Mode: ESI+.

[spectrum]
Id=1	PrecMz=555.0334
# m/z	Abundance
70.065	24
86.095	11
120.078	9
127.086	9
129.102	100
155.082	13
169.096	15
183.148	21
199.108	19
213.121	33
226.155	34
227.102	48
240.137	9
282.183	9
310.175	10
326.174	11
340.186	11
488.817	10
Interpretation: Small ions: 127.086 C6H11N2O+, 86.095 C5H12N+, 70.065 C4H8N+. Possible markers: 70.065 (proline immonium). Retention 251 s.

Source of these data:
Source given for the study: food metagenome
Acquired on: maXis
Study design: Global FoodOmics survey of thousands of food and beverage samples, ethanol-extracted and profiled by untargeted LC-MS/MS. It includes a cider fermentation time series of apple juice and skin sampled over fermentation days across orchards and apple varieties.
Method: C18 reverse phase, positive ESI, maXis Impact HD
Material: food
Extract: ethanol-water
Study: GFOP - Food - Plate1-26;28
Keywords: Food, Global FoodOmics, GFOP, Beverage
